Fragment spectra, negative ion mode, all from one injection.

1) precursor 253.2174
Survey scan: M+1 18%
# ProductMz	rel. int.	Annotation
149.0689	0.02
235.2076	0.02	C16H27O- loss of H2O
253.2189	1.00	precursor
Annotation: Likely formula C16H30O2 ([M-H]-, ion C16H29O2-). Class: Fatty Acyls. This scan alone may not settle the call. (p = 0.90). Eluted at 8.3 min.

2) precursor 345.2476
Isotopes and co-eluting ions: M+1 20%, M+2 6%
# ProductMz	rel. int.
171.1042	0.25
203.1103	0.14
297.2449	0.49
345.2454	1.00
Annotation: Likely formula C19H38O3S ([M-H]-, ion C19H37O3S-). Eluted at 7.7 min.

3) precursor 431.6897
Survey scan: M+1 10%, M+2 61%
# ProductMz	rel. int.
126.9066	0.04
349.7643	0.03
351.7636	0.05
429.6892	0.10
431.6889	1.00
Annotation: Reads as inorganic or metal-containing ion. This scan alone may not settle the call. (p = 0.78). Eluted at 8.5 min.

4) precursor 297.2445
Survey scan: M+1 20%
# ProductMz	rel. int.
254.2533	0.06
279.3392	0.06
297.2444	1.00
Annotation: Composition C18H33O3-; not identified further. This scan alone may not settle the call. Eluted at 7.6 min.

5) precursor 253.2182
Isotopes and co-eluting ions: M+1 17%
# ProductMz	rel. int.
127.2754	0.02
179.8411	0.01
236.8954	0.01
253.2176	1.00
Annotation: Ion formula probably C16H29O2-. This scan alone may not settle the call. Eluted at 8.3 min.

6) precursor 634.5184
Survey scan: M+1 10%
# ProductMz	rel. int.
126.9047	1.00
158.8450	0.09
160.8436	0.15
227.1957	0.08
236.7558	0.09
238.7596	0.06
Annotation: Reads as inorganic or metal-containing ion. (p = 0.80). Eluted at 8.0 min.

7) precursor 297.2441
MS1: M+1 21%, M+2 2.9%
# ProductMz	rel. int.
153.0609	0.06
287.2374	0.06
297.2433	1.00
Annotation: Composition C18H33O3-; not identified further. This scan alone may not settle the call. Eluted at 7.7 min.

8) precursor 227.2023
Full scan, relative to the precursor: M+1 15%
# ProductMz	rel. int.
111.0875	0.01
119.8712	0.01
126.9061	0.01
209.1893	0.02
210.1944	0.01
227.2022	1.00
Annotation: Ion formula probably C14H27O2-. This scan alone may not settle the call. Eluted at 8.0 min.

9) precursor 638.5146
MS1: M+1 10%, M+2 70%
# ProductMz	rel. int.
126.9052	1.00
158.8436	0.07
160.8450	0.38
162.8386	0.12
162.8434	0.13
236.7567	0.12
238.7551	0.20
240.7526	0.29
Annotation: Reads as inorganic or metal-containing ion. (p = 0.80). Eluted at 8.0 min.

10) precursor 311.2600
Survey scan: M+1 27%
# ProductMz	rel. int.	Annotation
170.8447	0.06
253.2183	1.00	C16H29O2- loss of C3H6O
279.2314	0.09
311.2606	0.45	precursor
Annotation: Likely formula C19H36O3 ([M-H]-, ion C19H35O3-). This scan alone may not settle the call. (p = 0.82). Eluted at 8.3 min.

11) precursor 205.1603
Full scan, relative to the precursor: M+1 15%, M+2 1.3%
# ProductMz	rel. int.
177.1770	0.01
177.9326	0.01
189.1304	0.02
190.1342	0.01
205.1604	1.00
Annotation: Composition C14H21O-; not identified further. This scan alone may not settle the call. Eluted at 8.3 min.

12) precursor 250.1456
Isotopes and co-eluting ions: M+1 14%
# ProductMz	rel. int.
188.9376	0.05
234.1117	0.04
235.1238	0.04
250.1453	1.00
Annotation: Composition C14H20NO3-; not identified further. This scan alone may not settle the call. Eluted at 8.1 min.

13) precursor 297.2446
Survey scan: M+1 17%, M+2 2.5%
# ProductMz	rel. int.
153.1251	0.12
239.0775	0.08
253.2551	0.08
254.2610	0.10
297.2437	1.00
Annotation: Composition C18H33O3-; not identified further. This scan alone may not settle the call. Eluted at 7.6 min.

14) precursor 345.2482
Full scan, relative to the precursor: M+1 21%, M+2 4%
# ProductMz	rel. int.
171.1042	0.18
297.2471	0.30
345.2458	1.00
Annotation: Ion formula probably C19H37O3S-. This scan alone may not settle the call. Eluted at 7.7 min.

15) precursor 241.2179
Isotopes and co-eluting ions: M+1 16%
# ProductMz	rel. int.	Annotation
108.1116	0.01
223.2071	0.01	C15H27O- loss of H2O
241.2175	1.00	precursor
Annotation: Likely formula C15H30O2 ([M-H]-, ion C15H29O2-). This scan alone may not settle the call. (p = 0.72). Eluted at 8.5 min.
Ranked candidates for C15H30O2 [M-H]-: Pentadecanoic acid, CCCCCCCCCCCCCCC(=O)O 0.11; 7,11-dimethyltridecanoic acid, CCC(C)CCCC(C)CCCCCC(=O)O 0.07; 8,12-dimethyltridecanoic acid, CC(C)CCCC(C)CCCCCCC(=O)O 0.06; not listed 0.76

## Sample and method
Species: Asparagopsis taxiformis
MS platform: Bruker timsTOF
Material: gametophyte thalli
Sampling year: 2023
Time: Spring
This injection: site: Bat galim; chromatography: Reversed phase; Phenomenex Kinetex C18 (50 x 2.1mm,1.7um)
Data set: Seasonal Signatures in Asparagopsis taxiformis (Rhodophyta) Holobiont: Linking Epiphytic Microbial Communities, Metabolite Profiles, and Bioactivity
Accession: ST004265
